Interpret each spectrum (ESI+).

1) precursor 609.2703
- s (25-100%): 591.261 [C34H39O9+ loss of H2O] 609.272 [C34H41O10+ (precursor)]
- m (5-25%): 515.242 [C32H35O6+ loss of C2H6O4] 531.238 [C32H35O7+ loss of C2H6O3] 547.233 [C32H35O8+ loss of C2H6O2] 548.241 [C32H36O8+•] 550.255 [C32H38O8+•] 559.234 [C33H35O8+ loss of CH6O2] 592.263 607.254
ID: Likely formula C34H40O10 ([M+H]+, ion C34H41O10+). A better scan would help confirm this. Estimated probability 0.72. Elutes at 6.0 min.
Structure candidates for C34H40O10 [M+H]+, most likely first: Scortechinone R, C=C(C)C(O)Cc1c(O)c2c(c3c1OC(C)C3(C)C)OC13C(=CC4(OC)CC1C(C)(C)OC3(CC=C(C)C(=O)O)C4=O)C2=O, p=25%; something else, p=75%

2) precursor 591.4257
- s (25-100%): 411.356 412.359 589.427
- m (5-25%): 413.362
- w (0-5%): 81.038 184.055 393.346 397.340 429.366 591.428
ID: Best ion formula, uncertain: C35H59O7+. A better scan would help confirm this. Much of the strong signal is not assigned to this ion. Elutes at 6.0 min.

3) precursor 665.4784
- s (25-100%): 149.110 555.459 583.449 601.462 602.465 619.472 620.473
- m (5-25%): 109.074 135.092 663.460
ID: Neutral losses: CH2O2 to 619.472, CH2O2 + H2O to 601.462. Fragments with one fitting formula: 135.092 C8H11N2+. Elutes at 6.2 min.

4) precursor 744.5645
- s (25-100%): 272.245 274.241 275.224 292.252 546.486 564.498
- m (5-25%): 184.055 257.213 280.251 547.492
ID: Best ion formula, uncertain: C41H78NO10+. Elutes at 6.3 min.

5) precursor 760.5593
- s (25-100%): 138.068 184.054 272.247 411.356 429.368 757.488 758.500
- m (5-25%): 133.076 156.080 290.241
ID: Fragments with one fitting formula: 133.076 C8H9N2+. Elutes at 6.4 min.

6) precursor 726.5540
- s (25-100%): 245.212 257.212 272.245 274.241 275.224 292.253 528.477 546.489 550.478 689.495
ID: Neutral losses: C6H12O6 to 546.489. Elutes at 6.4 min.

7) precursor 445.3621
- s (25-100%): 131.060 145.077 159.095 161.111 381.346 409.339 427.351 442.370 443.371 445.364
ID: Neutral losses: H2O to 427.351, 2 H2O to 409.339, CH2O2 + H2O to 381.346. Elutes at 6.6 min.

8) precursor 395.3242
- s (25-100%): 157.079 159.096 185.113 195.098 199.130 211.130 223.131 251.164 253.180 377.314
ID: Unassigned. Elutes at 6.6 min.

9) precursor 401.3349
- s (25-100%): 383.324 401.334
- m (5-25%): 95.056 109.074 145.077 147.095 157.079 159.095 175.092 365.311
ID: Neutral losses: H2O to 383.324. Elutes at 6.6 min.

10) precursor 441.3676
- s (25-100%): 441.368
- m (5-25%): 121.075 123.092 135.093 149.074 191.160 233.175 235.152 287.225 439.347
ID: Unknown. Elutes at 6.6 min.

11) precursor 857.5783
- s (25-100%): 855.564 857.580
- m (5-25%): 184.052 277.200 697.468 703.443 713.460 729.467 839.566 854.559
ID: Unassigned. Elutes at 6.7 min.

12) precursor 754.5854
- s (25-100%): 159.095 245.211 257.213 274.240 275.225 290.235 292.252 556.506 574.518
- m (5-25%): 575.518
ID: Unknown. Elutes at 6.8 min.

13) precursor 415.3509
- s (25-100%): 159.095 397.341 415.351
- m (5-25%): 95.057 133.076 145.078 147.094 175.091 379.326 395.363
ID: Neutral losses: H2O to 397.341. Fragments with one fitting formula: 133.076 C8H9N2+. Elutes at 6.8 min.

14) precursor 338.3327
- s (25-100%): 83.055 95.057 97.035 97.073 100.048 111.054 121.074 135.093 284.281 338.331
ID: Unknown. Elutes at 6.8 min.

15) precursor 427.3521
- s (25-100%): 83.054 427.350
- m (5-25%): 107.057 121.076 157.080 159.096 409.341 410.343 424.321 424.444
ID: Neutral losses: H2O to 409.341. Fragments with one fitting formula: 121.076 C7H9N2+. Elutes at 6.9 min.

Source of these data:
Species: Trachymyrmex septentrionalis and its fungal garden
Acquired on: impact HD
Extract: dichloromethane:methanol 2:1
Material: fungus garden
Latitude and longitude as deposited: 39.71 N, 74.66 W
Chamber: top
Study: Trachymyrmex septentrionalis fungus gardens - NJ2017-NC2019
